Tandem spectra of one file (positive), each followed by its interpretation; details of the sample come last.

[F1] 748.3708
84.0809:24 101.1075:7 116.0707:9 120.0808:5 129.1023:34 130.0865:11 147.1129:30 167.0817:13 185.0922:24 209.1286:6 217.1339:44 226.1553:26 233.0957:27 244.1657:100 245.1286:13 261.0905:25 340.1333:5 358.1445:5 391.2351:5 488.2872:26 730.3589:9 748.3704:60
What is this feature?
[M+H]+ of C35H53N7O9S; probably CSCCC(NC(=O)C(N)CCC(=O)O)C(=O)N1CCCC1C(=O)NC(Cc1ccccc1)C(=O)N1CCCC1C(=O)NC(CCCCN)C(=O)O or a near isomer. RT 132 s.
Peak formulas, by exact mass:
748.3704: C35H54N7O9S+ precursor
730.3589: C35H52N7O8S+ (H2O lost)
391.2351: C20H31N4O4+
245.1286: C14H17N2O2+
244.1657: C11H22N3O3+
226.1553: C11H20N3O2+
217.1339: C13H17N2O+
209.1286: C11H17N2O2+
185.0922: C8H13N2O3+
167.0817: C8H11N2O2+
147.1129: C6H15N2O2+
130.0865: C6H12NO2+
129.1023: C6H13N2O+
120.0808: C8H10N+
116.0707: C5H10NO2+
101.1075: C5H13N2+
84.0809: C5H10N+
Possible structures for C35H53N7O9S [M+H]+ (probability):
CSCCC(NC(=O)C(N)CCC(=O)O)C(=O)N1CCCC1C(=O)NC(Cc1ccccc1)C(=O)N1CCCC1C(=O)NC(CCCCN)C(=O)O (0.78)
none of these (0.22)

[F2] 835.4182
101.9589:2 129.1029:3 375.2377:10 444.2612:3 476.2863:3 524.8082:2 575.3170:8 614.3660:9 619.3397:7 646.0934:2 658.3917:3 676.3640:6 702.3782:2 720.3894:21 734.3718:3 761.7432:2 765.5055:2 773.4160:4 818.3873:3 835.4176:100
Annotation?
Likely formula C36H60N8O13 ([M+Na]+, ion C36H60N8NaO13+). Another ion of the same compound would help confirm this. RT 128 s.
Peak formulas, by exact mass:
835.4176: C36H60N8NaO13+ precursor
818.3873: C36H57N7NaO13+ (NH3 lost)
773.4160: C35H58N8NaO10+ (CH2O3 lost)
720.3894: C32H55N7NaO10+
129.1029: C6H13N2O+

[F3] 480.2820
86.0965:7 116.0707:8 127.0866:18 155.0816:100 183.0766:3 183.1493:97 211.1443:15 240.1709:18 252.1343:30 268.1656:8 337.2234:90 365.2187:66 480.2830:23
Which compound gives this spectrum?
[M+H]+ of C23H37N5O6; a weak lead is CCC(C)C(NC(=O)C1CCCN1C(=O)CNC(=O)C1CCCN1)C(=O)N1CCCC1C(=O)O or something close to it. Likely class: Polypeptides. RT 130 s.
Peak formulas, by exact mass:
480.2830: C23H38N5O6+ precursor
365.2187: C18H29N4O4+
337.2234: C17H29N4O3+
268.1656: C13H22N3O3+
252.1343: C12H18N3O3+
240.1709: C12H22N3O2+
211.1443: C11H19N2O2+
183.1493: C10H19N2O+
155.0816: C7H11N2O2+
127.0866: C6H11N2O+
116.0707: C5H10NO2+
86.0965: C5H12N+
Possible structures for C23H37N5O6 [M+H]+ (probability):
CCC(C)C(NC(=O)C1CCCN1C(=O)CNC(=O)C1CCCN1)C(=O)N1CCCC1C(=O)O (0.57)
CC(C)CC(NC(=O)C1CCCN1C(=O)CNC(=O)C1CCCN1)C(=O)N1CCCC1C(=O)O (in silico) (0.03)
none of these (0.40)

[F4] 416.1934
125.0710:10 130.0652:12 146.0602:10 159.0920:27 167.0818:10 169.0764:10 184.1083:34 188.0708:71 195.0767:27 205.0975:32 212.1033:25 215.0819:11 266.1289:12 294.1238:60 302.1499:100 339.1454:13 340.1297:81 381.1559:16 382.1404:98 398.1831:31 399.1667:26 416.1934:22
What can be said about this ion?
[M+H]+ of C20H25N5O5; probably NC(=O)CC(N)C(=O)N1CCCC1C(=O)NC(Cc1c[nH]c2ccccc12)C(=O)O or a near isomer. RT 125 s.
Peak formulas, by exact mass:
416.1934: C20H26N5O5+ precursor
399.1667: C20H23N4O5+ (NH3 lost)
398.1831: C20H24N5O4+ (H2O lost)
381.1559: C20H21N4O4+ (H2O + NH3 lost)
340.1297: C18H18N3O4+ (C2H8N2O lost)
339.1454: C18H19N4O3+ (C2H7NO2 lost)
302.1499: C16H20N3O3+
294.1238: C17H16N3O2+
266.1289: C16H16N3O+
215.0819: C12H11N2O2+
212.1033: C9H14N3O3+
205.0975: C11H13N2O2+
195.0767: C9H11N2O3+
188.0708: C11H10NO2+
184.1083: C8H14N3O2+
169.0764: C11H9N2+
167.0818: C8H11N2O2+
159.0920: C10H11N2+
146.0602: C9H8NO+
130.0652: C9H8N+
125.0710: C6H9N2O+
Possible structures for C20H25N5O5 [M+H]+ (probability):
NC(=O)CC(N)C(=O)N1CCCC1C(=O)NC(Cc1c[nH]c2ccccc12)C(=O)O (0.75)
none of these (0.25)

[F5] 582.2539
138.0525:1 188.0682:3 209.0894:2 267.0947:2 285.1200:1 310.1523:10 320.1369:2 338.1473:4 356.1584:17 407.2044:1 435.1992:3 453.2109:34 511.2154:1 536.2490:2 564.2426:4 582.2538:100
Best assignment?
[M+Na]+ of C27H37N5O8; probably CC(N)C(=O)N1CCCC1C(=O)NC(Cc1ccccc1)C(=O)N1CCCC1C(=O)NC(CCC(=O)O)C(=O)O or a near isomer. RT 128 s.
Peak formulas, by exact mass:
582.2538: C27H37N5NaO8+ precursor
564.2426: C27H35N5NaO7+ (H2O lost)
536.2490: C26H35N5NaO6+ (CH2O2 lost)
453.2109: C22H30N4NaO5+
209.0894: C8H14N2NaO3+
188.0682: C9H11NNaO2+
Possible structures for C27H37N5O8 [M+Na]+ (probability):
CC(N)C(=O)N1CCCC1C(=O)NC(Cc1ccccc1)C(=O)N1CCCC1C(=O)NC(CCC(=O)O)C(=O)O (0.74)
none of these (0.26)

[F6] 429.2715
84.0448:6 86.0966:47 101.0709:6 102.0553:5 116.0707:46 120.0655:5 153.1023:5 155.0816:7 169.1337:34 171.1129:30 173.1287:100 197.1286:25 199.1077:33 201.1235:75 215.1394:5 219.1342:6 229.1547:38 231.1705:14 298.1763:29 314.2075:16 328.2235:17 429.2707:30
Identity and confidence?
Likely formula C20H36N4O6 ([M+H]+, ion C20H37N4O6+). RT 129 s.
Peak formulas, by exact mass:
429.2707: C20H37N4O6+ precursor
328.2235: C16H30N3O4+
314.2075: C15H28N3O4+
298.1763: C14H24N3O4+
231.1705: C11H23N2O3+
229.1547: C11H21N2O3+
219.1342: C9H19N2O4+
215.1394: C10H19N2O3+
201.1235: C9H17N2O3+
199.1077: C9H15N2O3+
197.1286: C10H17N2O2+
173.1287: C8H17N2O2+
171.1129: C8H15N2O2+
169.1337: C9H17N2O+
155.0816: C7H11N2O2+
153.1023: C8H13N2O+
120.0655: C4H10NO3+
116.0707: C5H10NO2+
102.0553: C4H8NO2+
101.0709: C4H9N2O+
86.0966: C5H12N+
84.0448: C4H6NO+

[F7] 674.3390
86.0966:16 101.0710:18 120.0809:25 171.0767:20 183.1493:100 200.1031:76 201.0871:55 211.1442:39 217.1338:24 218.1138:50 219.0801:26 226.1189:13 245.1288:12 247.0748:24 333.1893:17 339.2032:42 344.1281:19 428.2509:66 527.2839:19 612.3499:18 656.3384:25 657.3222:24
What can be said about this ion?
Low-mass fragments fit 171.0767 C7H11N2O3+, 120.0809 C8H10N+, 101.0710 C4H9N2O+, 86.0966 C5H12N+. Commonly read as 120.0809 (phenylalanine immonium), 86.0966 (leucine or isoleucine immonium), though other structures fit. RT 129 s.

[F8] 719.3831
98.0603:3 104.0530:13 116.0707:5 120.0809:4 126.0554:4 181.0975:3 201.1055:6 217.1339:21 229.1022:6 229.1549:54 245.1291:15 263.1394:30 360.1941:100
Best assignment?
Likely formula C16H29N3O4S ([2M+H]+, ion C32H59N6O8S2+). Another ion of the same compound would help confirm this. RT 128 s.
Peak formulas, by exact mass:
263.1394: C14H19N2O3+
245.1291: C14H17N2O2+
229.1549: C11H21N2O3+
217.1339: C13H17N2O+
201.1055: C9H17N2OS+
120.0809: C8H10N+
116.0707: C5H10NO2+
104.0530: C4H10NS+

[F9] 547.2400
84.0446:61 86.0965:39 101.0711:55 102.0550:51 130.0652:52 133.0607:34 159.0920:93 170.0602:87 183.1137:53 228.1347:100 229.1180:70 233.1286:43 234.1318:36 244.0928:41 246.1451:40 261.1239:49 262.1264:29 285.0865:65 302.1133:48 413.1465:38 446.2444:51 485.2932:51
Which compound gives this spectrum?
Tentative composition C24H36N4NaO9+. Another ion of the same compound would help confirm this. RT 127 s.
Peak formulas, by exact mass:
302.1133: C15H16N3O4+
285.0865: C15H13N2O4+
262.1264: C9H21NNaO6+
246.1451: C10H20N3O4+
244.0928: C9H14N3O5+
233.1286: C13H17N2O2+
229.1180: C10H17N2O4+
228.1347: C10H18N3O3+
170.0602: C11H8NO+
159.0920: C10H11N2+
133.0607: C4H9N2O3+
130.0652: C9H8N+
102.0550: C4H8NO2+
101.0711: C4H9N2O+
86.0965: C5H12N+
84.0446: C4H6NO+

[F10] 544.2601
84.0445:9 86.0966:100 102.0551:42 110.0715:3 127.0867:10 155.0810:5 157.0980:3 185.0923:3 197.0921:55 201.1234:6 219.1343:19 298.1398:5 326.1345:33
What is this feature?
Likely formula C23H37N5O10 ([M+H]+, ion C23H38N5O10+). RT 127 s.
Peak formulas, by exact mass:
326.1345: C14H20N3O6+
298.1398: C13H20N3O5+
219.1343: C9H19N2O4+
201.1234: C9H17N2O3+
197.0921: C9H13N2O3+
155.0810: C7H11N2O2+
127.0867: C6H11N2O+
102.0551: C4H8NO2+
86.0966: C5H12N+
84.0445: C4H6NO+

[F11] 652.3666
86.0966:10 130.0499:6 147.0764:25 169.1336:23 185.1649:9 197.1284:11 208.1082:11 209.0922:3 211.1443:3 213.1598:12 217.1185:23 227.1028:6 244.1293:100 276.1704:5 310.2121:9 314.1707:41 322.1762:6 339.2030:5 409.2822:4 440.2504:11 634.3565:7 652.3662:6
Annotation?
Likely formula C30H49N7O9 ([M+H]+, ion C30H50N7O9+). RT 131 s.
Peak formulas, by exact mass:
652.3662: C30H50N7O9+ precursor
634.3565: C30H48N7O8+ (H2O lost)
440.2504: C20H34N5O6+
409.2822: C21H37N4O4+
314.1707: C14H24N3O5+
310.2121: C16H28N3O3+
276.1704: C15H22N3O2+
244.1293: C10H18N3O4+
227.1028: C10H15N2O4+
217.1185: C9H17N2O4+
213.1598: C11H21N2O2+
208.1082: C10H14N3O2+
197.1284: C10H17N2O2+
185.1649: C10H21N2O+
169.1336: C9H17N2O+
147.0764: C5H11N2O3+
130.0499: C5H8NO3+
86.0966: C5H12N+

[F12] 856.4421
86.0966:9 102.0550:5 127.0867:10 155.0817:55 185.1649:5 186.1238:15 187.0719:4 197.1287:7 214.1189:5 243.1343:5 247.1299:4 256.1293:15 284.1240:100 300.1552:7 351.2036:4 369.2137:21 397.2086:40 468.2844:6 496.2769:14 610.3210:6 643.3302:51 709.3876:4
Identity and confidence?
Likely formula C37H61N9O14 ([M+H]+, ion C37H62N9O14+). RT 132 s.
Peak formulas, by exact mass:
300.1552: C13H22N3O5+
284.1240: C12H18N3O5+
256.1293: C11H18N3O4+
214.1189: C9H16N3O3+
197.1287: C10H17N2O2+
186.1238: C8H16N3O2+
185.1649: C10H21N2O+
155.0817: C7H11N2O2+
127.0867: C6H11N2O+
102.0550: C4H8NO2+
86.0966: C5H12N+

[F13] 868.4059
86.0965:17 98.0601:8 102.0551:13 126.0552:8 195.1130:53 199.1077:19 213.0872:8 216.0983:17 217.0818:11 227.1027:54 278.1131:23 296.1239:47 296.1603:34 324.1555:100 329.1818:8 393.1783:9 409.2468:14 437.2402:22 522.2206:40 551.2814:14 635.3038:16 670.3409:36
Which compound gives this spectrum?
Likely formula C37H57N9O15 ([M+H]+, ion C37H58N9O15+). RT 128 s.
Peak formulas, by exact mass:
296.1603: C14H22N3O4+
296.1239: C13H18N3O5+
278.1131: C13H16N3O4+
227.1027: C10H15N2O4+
217.0818: C8H13N2O5+
216.0983: C8H14N3O4+
213.0872: C9H13N2O4+
199.1077: C9H15N2O3+
195.1130: C10H15N2O2+
126.0552: C6H8NO2+
102.0551: C4H8NO2+
98.0601: C5H8NO+
86.0965: C5H12N+

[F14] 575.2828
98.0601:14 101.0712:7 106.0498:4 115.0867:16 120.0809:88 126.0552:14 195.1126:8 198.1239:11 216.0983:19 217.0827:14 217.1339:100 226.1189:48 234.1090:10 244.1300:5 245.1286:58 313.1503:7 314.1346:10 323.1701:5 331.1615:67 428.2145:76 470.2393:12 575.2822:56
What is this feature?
[M+H]+ of C27H38N6O8; probably NC(=O)CCC(NC(=O)C1CCCN1C(=O)C1CCCN1C(=O)C(N)Cc1ccccc1)C(=O)NC(CO)C(=O)O or a near isomer. RT 125 s.
Peak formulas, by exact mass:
575.2822: C27H39N6O8+ precursor
470.2393: C24H32N5O5+
428.2145: C18H30N5O7+
331.1615: C13H23N4O6+
314.1346: C13H20N3O6+
313.1503: C13H21N4O5+
245.1286: C14H17N2O2+
244.1300: C10H18N3O4+
234.1090: C8H16N3O5+
226.1189: C10H16N3O3+
217.1339: C13H17N2O+
216.0983: C8H14N3O4+
198.1239: C9H16N3O2+
195.1126: C10H15N2O2+
126.0552: C6H8NO2+
120.0809: C8H10N+
115.0867: C5H11N2O+
106.0498: C3H8NO3+
101.0712: C4H9N2O+
98.0601: C5H8NO+
Possible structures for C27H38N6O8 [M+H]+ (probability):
NC(=O)CCC(NC(=O)C1CCCN1C(=O)C1CCCN1C(=O)C(N)Cc1ccccc1)C(=O)NC(CO)C(=O)O (0.79)
none of these (0.21)

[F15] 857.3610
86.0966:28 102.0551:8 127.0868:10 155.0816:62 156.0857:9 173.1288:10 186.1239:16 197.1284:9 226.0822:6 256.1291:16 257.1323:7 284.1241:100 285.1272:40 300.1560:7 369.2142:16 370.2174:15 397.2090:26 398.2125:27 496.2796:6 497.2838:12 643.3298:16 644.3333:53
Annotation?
Low-mass fragments fit 173.1288 C8H17N2O2+, 155.0816 C7H11N2O2+, 127.0868 C6H11N2O+, 102.0551 C4H8NO2+, 86.0966 C5H12N+. Commonly read as 86.0966 (leucine or isoleucine immonium), though other structures fit. RT 131 s.

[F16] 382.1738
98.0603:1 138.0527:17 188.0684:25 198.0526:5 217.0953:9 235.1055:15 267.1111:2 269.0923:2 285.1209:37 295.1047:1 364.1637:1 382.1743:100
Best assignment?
[M+Na]+ of C19H25N3O4; probably Phe-Pro-Pro, NC(Cc1ccccc1)C(=O)N1CCCC1C(=O)N1CCCC1C(=O)O or a near isomer. RT 124 s.
Peak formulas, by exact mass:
382.1743: C19H25N3NaO4+ precursor
285.1209: C14H18N2NaO3+ (C5H7NO lost)
269.0923: C15H13N2O3+
267.1111: C14H16N2NaO2+
235.1055: C10H16N2NaO3+
217.0953: C10H14N2NaO2+
198.0526: C10H9NNaO2+
188.0684: C9H11NNaO2+
138.0527: C5H9NNaO2+
Possible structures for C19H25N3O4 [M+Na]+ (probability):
Phe-Pro-Pro, NC(Cc1ccccc1)C(=O)N1CCCC1C(=O)N1CCCC1C(=O)O (0.73)
none of these (0.27)

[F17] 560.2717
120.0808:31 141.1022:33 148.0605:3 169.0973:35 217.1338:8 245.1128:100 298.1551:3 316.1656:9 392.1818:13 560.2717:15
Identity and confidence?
[M+H]+ of C27H37N5O8; probably CC(N)C(=O)N1CCCC1C(=O)NC(Cc1ccccc1)C(=O)N1CCCC1C(=O)NC(CCC(=O)O)C(=O)O or a near isomer. RT 128 s.
Peak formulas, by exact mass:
560.2717: C27H38N5O8+ precursor
392.1818: C19H26N3O6+
316.1656: C17H22N3O3+
245.1128: C10H17N2O5+
217.1338: C13H17N2O+
169.0973: C8H13N2O2+
141.1022: C7H13N2O+
120.0808: C8H10N+
Possible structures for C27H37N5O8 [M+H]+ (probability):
CC(N)C(=O)N1CCCC1C(=O)NC(Cc1ccccc1)C(=O)N1CCCC1C(=O)NC(CCC(=O)O)C(=O)O (0.77)
none of these (0.23)

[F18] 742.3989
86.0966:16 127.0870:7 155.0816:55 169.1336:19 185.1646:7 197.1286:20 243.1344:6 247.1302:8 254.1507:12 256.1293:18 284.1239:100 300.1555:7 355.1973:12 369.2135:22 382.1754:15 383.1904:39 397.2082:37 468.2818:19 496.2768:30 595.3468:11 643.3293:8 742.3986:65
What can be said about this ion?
[M+H]+ of C33H55N7O12; a weak lead is CCC(C)C(NC(=O)C(CCC(=O)O)NC(=O)CNC(=O)C1CCCN1C(=O)C(N)C(C)C)C(=O)NC(C(=O)NC(CCC(=O)O)C(=O)O)C(C)C or something close to it. RT 127 s.
Peak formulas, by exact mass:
742.3986: C33H56N7O12+ precursor
643.3293: C28H47N6O11+ (C5H9NO lost)
382.1754: C21H24N3O4+
284.1239: C12H18N3O5+
256.1293: C11H18N3O4+
254.1507: C12H20N3O3+
197.1286: C10H17N2O2+
185.1646: C10H21N2O+
169.1336: C9H17N2O+
155.0816: C7H11N2O2+
127.0870: C6H11N2O+
86.0966: C5H12N+
Possible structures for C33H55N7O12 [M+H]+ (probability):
CCC(C)C(NC(=O)C(CCC(=O)O)NC(=O)CNC(=O)C1CCCN1C(=O)C(N)C(C)C)C(=O)NC(C(=O)NC(CCC(=O)O)C(=O)O)C(C)C (0.55)
CC(C)CC(NC(=O)C(CCC(=O)O)NC(=O)CNC(=O)C1CCCN1C(=O)C(N)C(C)C)C(=O)NC(C(=O)NC(CCC(=O)O)C(=O)O)C(C)C (in silico) (0.03)
none of these (0.42)

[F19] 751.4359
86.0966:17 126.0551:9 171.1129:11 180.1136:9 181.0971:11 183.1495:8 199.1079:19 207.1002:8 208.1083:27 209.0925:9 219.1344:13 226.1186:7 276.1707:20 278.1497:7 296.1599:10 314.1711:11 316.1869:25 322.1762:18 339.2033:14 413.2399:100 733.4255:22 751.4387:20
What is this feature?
Mass differences fit H2O to 733.4255. Low-mass fragments fit 171.1129 C8H15N2O2+, 126.0551 C6H8NO2+, 86.0966 C5H12N+. Commonly read as 86.0966 (leucine or isoleucine immonium), though other structures fit. RT 133 s.

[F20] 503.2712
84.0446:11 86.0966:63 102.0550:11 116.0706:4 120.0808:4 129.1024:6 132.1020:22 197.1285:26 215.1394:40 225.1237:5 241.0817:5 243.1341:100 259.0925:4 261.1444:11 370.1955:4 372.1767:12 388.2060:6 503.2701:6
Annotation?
[M+H]+ of C22H38N4O9; a weak lead is CC(C)CC(N)C(=O)NC(CCC(=O)O)C(=O)NC(CCC(=O)O)C(=O)NC(CC(C)C)C(=O)O or something close to it. RT 132 s.
Peak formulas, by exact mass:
503.2701: C22H39N4O9+ precursor
372.1767: C16H26N3O7+
261.1444: C11H21N2O5+
243.1341: C11H19N2O4+
241.0817: C10H13N2O5+
225.1237: C11H17N2O3+
215.1394: C10H19N2O3+
197.1285: C10H17N2O2+
132.1020: C6H14NO2+
129.1024: C6H13N2O+
116.0706: C5H10NO2+
102.0550: C4H8NO2+
86.0966: C5H12N+
84.0446: C4H6NO+
Possible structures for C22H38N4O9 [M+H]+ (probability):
CC(C)CC(N)C(=O)NC(CCC(=O)O)C(=O)NC(CCC(=O)O)C(=O)NC(CC(C)C)C(=O)O (0.34)
none of these (0.66)

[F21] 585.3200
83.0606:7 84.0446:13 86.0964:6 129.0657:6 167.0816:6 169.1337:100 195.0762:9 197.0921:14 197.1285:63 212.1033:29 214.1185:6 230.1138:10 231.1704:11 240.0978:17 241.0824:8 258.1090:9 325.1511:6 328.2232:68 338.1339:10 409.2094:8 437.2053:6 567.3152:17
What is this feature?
Low-mass fragments fit 169.1337 C9H17N2O+, 167.0816 C8H11N2O2+, 129.0657 C5H9N2O2+, 86.0964 C5H12N+, 84.0446 C4H6NO+, 83.0606 C4H7N2+. RT 133 s.

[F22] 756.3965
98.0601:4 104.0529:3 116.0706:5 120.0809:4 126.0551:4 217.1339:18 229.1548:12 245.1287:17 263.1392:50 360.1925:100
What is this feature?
Tentative composition C37H54N7O10+. A better scan would help confirm this. RT 124 s.
Peak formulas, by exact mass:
263.1392: C14H19N2O3+
245.1287: C14H17N2O2+
229.1548: C11H21N2O3+
217.1339: C13H17N2O+
126.0551: C6H8NO2+
116.0706: C5H10NO2+

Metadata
Organisms in the study include: Pseudomonas, Bacillus
Mass spectrometer: Q Exactive
Time: 96 hours
Medium: LB
Study: Pseud Bac timecourse
